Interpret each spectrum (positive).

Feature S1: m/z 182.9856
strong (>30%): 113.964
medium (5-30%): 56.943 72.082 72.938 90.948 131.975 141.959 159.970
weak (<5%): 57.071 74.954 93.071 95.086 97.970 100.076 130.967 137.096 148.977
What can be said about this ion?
Likely inorganic or metal-containing ion. Elutes at 2.0 min.

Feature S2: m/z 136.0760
strong (>30%): 91.055 [C7H7+ (CH3NO lost)]
medium (5-30%): 122.013 136.076 [C8H10NO+ precursor]
weak (<5%): 113.008 117.021 118.066 119.036 131.018
What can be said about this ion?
The ion is C8H10NO+. A better scan would help confirm this. Elutes at 2.0 min.

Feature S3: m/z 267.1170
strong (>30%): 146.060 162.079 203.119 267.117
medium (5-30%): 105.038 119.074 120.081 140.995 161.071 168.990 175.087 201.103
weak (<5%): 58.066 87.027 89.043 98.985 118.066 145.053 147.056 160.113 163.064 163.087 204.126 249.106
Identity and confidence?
Formula candidates: C13H19N2O2S+ (89% of fragment height). Fragments with one fitting formula: 120.081 C8H10N+. Elutes at 2.2 min.

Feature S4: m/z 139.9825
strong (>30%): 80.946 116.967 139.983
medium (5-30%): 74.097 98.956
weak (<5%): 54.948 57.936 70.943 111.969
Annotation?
Likely inorganic or metal-containing ion. Elutes at 2.0 min.

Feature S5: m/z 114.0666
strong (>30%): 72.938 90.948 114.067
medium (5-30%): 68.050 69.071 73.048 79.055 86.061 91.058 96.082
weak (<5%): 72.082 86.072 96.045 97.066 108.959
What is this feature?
Tentative composition C4H8N3O+. A better scan would help confirm this. Elutes at 1.9 min.

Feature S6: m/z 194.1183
strong (>30%): 135.045 [C8H7O2+ (C3H9N lost)] 194.118 [C11H16NO2+ precursor]
medium (5-30%): 58.066 [C3H8N+ (C8H8O2 lost)] 107.050 [C7H7O+ (C4H9NO lost)]
weak (<5%): 70.066 72.082 86.097 141.971 170.973
What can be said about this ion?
Likely formula C11H16NO2 ([M]+, ion C11H16NO2+). Elutes at 2.1 min.
Chance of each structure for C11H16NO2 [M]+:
  (4-carboxyphenyl)methyl-trimethylazanium, C[N+](C)(C)Cc1ccc(C(=O)O)cc1: 57%
  (3-carboxyphenyl)methyl-trimethylazanium, C[N+](C)(C)Cc1cccc(C(=O)O)c1: 6%
  something else: 37%

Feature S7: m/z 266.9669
strong (>30%): 98.985 [H4O4P+ (C3H5O6P lost)] 140.995 [C2H6O5P+ (CH3O5P lost)] 168.990 [C3H6O6P+ (H3PO4 lost)]
medium (5-30%): 266.967 [C3H9O10P2+ precursor]
weak (<5%): 64.980 81.071 82.990 95.086 122.985 [C2H4O4P+ (CH5O6P lost)] 220.907 248.957
What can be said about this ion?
[M+H]+ of C3H8O10P2; best candidate, uncertain: 2,3-Bisphosphoglyceric acid, O=C(O)C(COP(=O)(O)O)OP(=O)(O)O. Class: Organic phosphonic acids and derivatives. Elutes at 2.0 min.
Chance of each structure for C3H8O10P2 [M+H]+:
  2,3-Bisphosphoglyceric acid, O=C(O)C(COP(=O)(O)O)OP(=O)(O)O: 66%
  1,3-Bisphosphoglyceric acid, O=C(OP(=O)(O)O)C(O)COP(=O)(O)O: 9%
  (1,2-dihydroxy-3-oxo-3-phosphonooxypropyl)phosphonic acid, O=C(OP(=O)(O)O)C(O)C(O)P(=O)(O)O: 3%
  something else: 22%

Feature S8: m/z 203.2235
strong (>30%): 112.113 129.139 [C7H17N2+ (C3H10N2 lost)]
medium (5-30%): 58.066 [C3H8N+ (C7H19N3 lost)] 72.082 [C4H10N+ (C6H17N3 lost)] 84.081 [C5H10N+ (C5H17N3 lost)] 203.224 [C10H27N4+ precursor]
weak (<5%): 55.935 70.066 81.071 86.097 91.055 [C7H7+ (C3H20N4 lost)] 105.071 128.951 130.967 133.102 148.977 161.097 179.992
Identity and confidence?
The ion is C10H27N4+. Class: Organonitrogen compounds. Elutes at 2.0 min.

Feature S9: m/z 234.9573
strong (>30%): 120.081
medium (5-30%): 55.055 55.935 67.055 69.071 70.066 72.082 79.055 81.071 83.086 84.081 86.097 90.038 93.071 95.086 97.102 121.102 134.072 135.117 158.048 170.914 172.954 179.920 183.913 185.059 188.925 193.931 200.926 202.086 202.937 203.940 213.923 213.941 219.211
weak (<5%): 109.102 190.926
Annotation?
Likely inorganic or metal-containing ion. A better scan would help confirm this. Elutes at 2.1 min.

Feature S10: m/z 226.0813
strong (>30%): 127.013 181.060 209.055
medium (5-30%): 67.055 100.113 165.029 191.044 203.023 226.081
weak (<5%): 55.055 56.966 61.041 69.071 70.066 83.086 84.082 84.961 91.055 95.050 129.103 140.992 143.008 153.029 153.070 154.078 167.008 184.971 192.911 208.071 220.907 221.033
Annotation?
Losses from the precursor: CH3NO to 181.060. Fragments with one fitting formula: 67.055 C5H7+. Elutes at 2.1 min.

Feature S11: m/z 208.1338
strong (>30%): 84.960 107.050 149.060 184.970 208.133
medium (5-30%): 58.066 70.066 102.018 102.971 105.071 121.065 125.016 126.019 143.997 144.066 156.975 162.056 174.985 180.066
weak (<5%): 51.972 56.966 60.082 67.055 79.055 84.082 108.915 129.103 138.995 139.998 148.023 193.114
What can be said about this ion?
Tentative composition C12H18NO2+. A better scan would help confirm this. Elutes at 2.0 min.

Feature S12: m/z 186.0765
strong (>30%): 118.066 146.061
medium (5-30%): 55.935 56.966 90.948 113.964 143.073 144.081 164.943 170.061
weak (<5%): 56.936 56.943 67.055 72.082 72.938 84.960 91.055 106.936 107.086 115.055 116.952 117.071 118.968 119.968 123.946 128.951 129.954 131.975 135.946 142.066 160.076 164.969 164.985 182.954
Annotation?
Tentative composition C8H12NO4+. A better scan would help confirm this. Much of the strong signal is not assigned to this ion. Elutes at 1.9 min.

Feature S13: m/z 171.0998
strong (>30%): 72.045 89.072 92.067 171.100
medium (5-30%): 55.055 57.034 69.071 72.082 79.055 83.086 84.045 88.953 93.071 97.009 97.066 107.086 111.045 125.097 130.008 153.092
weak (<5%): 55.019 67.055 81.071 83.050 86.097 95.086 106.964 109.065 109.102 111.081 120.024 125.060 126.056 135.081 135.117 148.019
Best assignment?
Fragments with one fitting formula: 126.056 C6H8NO2+, 111.045 C6H7O2+, 97.066 C6H9O+. Elutes at 2.2 min.

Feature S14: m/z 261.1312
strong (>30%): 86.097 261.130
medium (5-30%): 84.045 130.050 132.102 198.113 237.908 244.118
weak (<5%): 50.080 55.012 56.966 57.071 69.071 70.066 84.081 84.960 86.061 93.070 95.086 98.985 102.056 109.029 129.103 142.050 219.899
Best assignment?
Likely inorganic or metal-containing ion. A better scan would help confirm this. Elutes at 2.0 min.

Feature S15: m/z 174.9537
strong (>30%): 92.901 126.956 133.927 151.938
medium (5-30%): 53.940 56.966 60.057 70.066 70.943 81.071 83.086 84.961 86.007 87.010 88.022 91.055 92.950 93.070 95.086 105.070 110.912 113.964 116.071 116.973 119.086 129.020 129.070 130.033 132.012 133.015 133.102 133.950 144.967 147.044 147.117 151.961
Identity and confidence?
Likely inorganic or metal-containing ion. Elutes at 1.9 min.

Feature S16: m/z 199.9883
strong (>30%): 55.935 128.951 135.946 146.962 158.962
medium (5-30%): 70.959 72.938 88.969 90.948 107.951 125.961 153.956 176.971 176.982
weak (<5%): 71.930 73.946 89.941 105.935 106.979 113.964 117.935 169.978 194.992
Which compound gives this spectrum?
Likely inorganic or metal-containing ion. Elutes at 2.0 min.

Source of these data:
Source: Mus musculus
Mass spectrometer: Q Exactive Plus
Preparation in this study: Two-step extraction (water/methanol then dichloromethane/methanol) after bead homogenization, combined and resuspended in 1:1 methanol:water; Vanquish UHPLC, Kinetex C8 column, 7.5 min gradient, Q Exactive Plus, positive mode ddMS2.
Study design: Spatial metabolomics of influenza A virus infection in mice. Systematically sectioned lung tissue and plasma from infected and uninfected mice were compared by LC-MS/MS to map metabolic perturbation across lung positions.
Material: lung tissue
Health: healthy
Extract: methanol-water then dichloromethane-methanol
Treatment: uninfected control
Method: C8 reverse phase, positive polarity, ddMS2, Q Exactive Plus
Latitude and longitude as deposited: 35.19 N, 97.44 W
Data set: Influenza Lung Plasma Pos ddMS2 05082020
